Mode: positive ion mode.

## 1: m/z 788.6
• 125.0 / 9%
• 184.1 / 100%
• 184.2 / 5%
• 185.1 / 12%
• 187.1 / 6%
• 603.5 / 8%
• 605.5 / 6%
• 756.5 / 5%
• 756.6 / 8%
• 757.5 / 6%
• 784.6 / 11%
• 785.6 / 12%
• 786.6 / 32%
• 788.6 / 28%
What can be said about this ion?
Likely formula C44H86NO8P ([M+H]+, ion C44H87NO8P+). Class: Glycerophospholipids. Estimated probability 0.90. RT = 48.0 min

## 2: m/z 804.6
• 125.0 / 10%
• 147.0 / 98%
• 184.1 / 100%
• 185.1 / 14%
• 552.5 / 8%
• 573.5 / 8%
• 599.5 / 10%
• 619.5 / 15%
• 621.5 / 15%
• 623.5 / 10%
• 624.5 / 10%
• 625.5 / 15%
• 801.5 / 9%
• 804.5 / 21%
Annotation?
Probably PC 38:7, C46H78NO8P, as [M+H]+. Estimated probability 0.89. RT = 48.2 min

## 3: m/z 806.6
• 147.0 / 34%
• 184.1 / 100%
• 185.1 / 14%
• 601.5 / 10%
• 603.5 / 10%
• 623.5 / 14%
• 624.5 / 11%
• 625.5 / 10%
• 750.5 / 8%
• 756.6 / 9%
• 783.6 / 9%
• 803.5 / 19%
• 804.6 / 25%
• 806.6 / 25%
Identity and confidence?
Likely formula C46H80NO8P ([M+H]+, ion C46H81NO8P+). Class: Glycerophospholipids. Estimated probability 0.76. RT = 48.2 min

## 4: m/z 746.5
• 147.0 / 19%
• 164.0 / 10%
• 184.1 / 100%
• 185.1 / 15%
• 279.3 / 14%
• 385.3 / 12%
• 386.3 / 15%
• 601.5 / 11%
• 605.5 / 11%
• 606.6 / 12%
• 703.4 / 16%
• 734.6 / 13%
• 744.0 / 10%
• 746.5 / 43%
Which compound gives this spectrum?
Best ion formula, uncertain: C43H73NO7P+. Estimated probability 0.58. RT = 48.4 min

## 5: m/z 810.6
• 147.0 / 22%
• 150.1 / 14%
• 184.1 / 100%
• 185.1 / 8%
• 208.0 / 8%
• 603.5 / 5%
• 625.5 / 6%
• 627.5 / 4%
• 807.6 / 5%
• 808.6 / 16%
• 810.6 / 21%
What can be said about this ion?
Likely formula C46H84NO8P ([M+H]+, ion C46H85NO8P+). Class: Glycerophospholipids. Estimated probability 0.89. RT = 48.5 min

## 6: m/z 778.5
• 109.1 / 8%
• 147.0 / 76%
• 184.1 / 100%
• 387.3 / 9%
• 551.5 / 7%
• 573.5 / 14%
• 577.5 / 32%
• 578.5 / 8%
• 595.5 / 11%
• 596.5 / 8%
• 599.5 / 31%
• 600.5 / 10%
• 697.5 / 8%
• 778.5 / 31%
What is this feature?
Likely formula C44H76NO8P ([M+H]+, ion C44H77NO8P+). Estimated probability 0.75. RT = 48.6 min

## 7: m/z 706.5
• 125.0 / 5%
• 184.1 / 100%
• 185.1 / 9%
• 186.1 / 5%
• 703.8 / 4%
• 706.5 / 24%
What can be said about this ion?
Probably PC 30:0, C38H76NO8P, as [M+H]+. A better scan would help confirm this. Estimated probability 0.71. RT = 48.7 min

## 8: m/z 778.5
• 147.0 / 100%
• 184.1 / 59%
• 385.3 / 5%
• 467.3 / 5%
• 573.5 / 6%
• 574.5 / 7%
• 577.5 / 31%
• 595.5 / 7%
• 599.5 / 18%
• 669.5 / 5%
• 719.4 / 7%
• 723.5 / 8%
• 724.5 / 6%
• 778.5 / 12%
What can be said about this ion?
A weak lead: PC O-34:4;O, C42H78NO8P, [M+Na]+. Estimated probability 0.60. RT = 49.0 min

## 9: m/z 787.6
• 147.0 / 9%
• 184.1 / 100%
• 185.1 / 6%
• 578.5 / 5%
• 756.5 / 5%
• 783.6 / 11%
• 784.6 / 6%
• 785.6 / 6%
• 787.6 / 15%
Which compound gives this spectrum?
Best ion formula, uncertain: C44H85NO8P+. What was isolated is the M+1 isotope of that ion. Estimated probability 0.80. RT = 49.1 min

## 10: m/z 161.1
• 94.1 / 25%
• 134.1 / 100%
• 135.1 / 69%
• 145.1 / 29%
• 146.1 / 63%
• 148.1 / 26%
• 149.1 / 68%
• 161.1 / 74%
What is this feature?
Likely formula C10H12N2 ([M+H]+, ion C10H13N2+). Estimated probability 0.74. RT = 49.1 min

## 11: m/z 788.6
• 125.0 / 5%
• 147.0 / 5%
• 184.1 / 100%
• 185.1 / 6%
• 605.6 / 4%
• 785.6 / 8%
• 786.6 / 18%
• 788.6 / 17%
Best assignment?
Likely formula C44H86NO8P ([M+H]+, ion C44H87NO8P+). Class: Glycerophospholipids. A better scan would help confirm this. Estimated probability 0.81. RT = 49.2 min

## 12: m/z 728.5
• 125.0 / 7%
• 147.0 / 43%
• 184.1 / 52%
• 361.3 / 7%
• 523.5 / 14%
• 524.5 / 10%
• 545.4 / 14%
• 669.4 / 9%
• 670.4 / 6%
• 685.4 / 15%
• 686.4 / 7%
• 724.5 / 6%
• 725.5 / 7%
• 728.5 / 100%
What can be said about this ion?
Best ion formula, uncertain: C38H76NNaO8P+. This ion alone may not settle the call. Estimated probability 0.70. RT = 49.3 min

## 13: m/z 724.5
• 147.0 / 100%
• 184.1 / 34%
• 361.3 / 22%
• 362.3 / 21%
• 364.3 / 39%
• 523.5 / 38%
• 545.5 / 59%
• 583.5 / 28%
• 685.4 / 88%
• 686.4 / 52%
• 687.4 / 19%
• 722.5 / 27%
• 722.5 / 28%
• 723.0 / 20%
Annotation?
Best ion formula, uncertain: C41H75NO7P+. RT = 49.4 min

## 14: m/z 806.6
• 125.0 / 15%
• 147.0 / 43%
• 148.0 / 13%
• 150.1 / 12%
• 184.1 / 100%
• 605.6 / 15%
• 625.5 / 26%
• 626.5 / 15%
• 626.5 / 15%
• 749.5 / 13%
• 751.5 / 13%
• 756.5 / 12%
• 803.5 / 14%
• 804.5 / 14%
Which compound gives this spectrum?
Likely formula C46H80NO8P ([M+H]+, ion C46H81NO8P+). Class: Glycerophospholipids. Estimated probability 0.75. RT = 49.4 min

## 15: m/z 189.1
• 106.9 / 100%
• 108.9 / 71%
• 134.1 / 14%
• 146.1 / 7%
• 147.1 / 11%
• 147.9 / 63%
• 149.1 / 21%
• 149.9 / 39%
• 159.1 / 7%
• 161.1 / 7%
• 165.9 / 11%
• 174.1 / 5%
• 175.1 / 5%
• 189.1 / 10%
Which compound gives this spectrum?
Best ion formula, uncertain: C12H17N2+. This spectrum alone may not be enough to confirm it. RT = 49.5 min

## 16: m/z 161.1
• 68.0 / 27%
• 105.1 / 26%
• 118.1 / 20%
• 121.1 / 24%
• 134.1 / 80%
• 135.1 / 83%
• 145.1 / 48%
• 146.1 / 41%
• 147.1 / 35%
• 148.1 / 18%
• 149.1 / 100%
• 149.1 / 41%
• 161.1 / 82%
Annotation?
Best ion formula, uncertain: C10H13N2+. This spectrum alone may not be enough to confirm it. RT = 49.5 min

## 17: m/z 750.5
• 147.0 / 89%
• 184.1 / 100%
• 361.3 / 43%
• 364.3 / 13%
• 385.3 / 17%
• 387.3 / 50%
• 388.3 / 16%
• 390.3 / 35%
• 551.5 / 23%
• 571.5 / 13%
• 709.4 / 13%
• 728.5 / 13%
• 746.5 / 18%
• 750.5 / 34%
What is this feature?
Best ion formula, uncertain: C43H77NO7P+. Estimated probability 0.75. RT = 49.6 min

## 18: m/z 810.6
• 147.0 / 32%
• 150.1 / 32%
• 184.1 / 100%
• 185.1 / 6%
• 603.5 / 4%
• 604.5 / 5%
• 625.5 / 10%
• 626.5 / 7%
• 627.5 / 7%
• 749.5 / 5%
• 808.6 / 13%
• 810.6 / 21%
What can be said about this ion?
Likely formula C46H84NO8P ([M+H]+, ion C46H85NO8P+). Class: Glycerophospholipids. Estimated probability 0.89. RT = 49.6 min

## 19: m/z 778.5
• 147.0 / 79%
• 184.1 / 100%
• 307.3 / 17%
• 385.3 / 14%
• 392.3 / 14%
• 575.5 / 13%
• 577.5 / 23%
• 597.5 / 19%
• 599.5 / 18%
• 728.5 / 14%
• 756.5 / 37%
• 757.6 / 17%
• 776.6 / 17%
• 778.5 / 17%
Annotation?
A weak lead: PC 36:6, C44H77NO8P, [M]+. Estimated probability 0.62. RT = 49.7 min

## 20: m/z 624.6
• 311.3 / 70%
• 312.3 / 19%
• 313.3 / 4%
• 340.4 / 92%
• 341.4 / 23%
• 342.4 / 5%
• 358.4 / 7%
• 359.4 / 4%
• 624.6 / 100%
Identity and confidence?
Tentatively 2-[2-hydroxyethyl(octadecyl)amino]ethyl octadecanoate, CCCCCCCCCCCCCCCCCCN(CCO)CCOC(=O)CCCCCCCCCCCCCCCCC or a related isomer (C40H81NO3, [M+H]+). Class: Fatty Acyls. Estimated probability 0.69. RT = 49.8 min.
Structure candidates for C40H81NO3 [M+H]+, most likely first: 0.69 2-[2-hydroxyethyl(octadecyl)amino]ethyl octadecanoate, CCCCCCCCCCCCCCCCCCN(CCO)CCOC(=O)CCCCCCCCCCCCCCCCC | 0.31 not listed

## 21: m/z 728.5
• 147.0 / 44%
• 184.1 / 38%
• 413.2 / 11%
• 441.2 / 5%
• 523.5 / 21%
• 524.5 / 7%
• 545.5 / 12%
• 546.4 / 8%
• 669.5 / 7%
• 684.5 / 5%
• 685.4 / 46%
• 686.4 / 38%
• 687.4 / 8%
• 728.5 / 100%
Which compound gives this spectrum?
Best ion formula, uncertain: C38H76NNaO8P+. This ion alone may not settle the call. Estimated probability 0.67. RT = 49.8 min

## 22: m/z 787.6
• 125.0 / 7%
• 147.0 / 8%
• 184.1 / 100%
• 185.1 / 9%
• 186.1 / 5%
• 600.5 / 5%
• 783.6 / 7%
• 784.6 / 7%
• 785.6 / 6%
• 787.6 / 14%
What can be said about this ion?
Best ion formula, uncertain: C44H85NO8P+. Class: Glycerophospholipids. What was isolated is the M+1 isotope of that ion. Estimated probability 0.90. RT = 49.9 min

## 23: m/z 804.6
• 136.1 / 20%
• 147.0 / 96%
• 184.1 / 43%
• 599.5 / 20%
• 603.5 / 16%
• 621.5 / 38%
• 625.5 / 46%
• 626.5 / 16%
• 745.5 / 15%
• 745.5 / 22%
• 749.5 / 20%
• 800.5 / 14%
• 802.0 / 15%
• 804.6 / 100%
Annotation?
Best ion formula, uncertain: C46H79NO8P+. A better scan would help confirm this. RT = 50.2 min

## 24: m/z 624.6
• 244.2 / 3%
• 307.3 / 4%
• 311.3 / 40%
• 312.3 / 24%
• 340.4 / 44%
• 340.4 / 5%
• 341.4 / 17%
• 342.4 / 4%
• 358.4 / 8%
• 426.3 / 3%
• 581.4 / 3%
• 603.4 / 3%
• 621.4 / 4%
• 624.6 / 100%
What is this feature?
Tentatively 2-[2-hydroxyethyl(octadecyl)amino]ethyl octadecanoate, CCCCCCCCCCCCCCCCCCN(CCO)CCOC(=O)CCCCCCCCCCCCCCCCC or a related isomer (C40H81NO3, [M+H]+). Class: Fatty Acyls. Estimated probability 0.68. RT = 50.3 min.
Structure candidates for C40H81NO3 [M+H]+, most likely first: 0.68 2-[2-hydroxyethyl(octadecyl)amino]ethyl octadecanoate, CCCCCCCCCCCCCCCCCCN(CCO)CCOC(=O)CCCCCCCCCCCCCCCCC | 0.32 not listed

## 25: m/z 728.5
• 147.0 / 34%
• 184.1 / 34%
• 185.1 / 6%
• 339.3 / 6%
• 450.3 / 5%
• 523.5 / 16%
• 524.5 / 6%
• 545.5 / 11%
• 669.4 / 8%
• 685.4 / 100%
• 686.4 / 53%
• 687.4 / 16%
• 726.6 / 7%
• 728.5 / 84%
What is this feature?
Best ion formula, uncertain: C38H76NNaO8P+. This ion alone may not settle the call. RT = 50.3 min

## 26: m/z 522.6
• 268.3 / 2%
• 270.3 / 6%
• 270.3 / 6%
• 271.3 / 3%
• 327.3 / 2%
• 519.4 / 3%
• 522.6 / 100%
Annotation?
Best ion formula, uncertain: C36H76N+. RT = 50.5 min

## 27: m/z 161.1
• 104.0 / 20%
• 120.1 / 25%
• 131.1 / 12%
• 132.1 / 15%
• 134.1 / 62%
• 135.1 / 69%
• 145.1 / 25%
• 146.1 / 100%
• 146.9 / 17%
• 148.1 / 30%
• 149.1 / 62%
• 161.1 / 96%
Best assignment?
Best ion formula, uncertain: C10H13N2+. Estimated probability 0.68. RT = 50.6 min

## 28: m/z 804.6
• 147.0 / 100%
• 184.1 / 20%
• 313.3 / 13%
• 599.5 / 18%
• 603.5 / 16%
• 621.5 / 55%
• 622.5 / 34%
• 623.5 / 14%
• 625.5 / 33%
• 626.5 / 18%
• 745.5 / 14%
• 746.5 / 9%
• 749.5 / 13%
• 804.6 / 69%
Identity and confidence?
Best ion formula, uncertain: C44H80NNaO8P+. Class: Glycerophospholipids. Estimated probability 0.77. RT = 50.7 min

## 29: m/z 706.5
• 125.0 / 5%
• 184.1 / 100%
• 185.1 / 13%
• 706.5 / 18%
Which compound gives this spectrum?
Likely formula C38H76NO8P ([M+H]+, ion C38H77NO8P+). A better scan would help confirm this. Estimated probability 0.92. RT = 50.8 min

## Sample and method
Species: Homo sapiens
Mass spectrometer: maXis
Study design: Metabolomics of human cystic fibrosis lung tissue samples analysed by mass spectrometry.
Sample metadata: material: lung tissue; method: maXis instrument; clinical group: cystic fibrosis
Data set: CysticFibrosis LungTissue
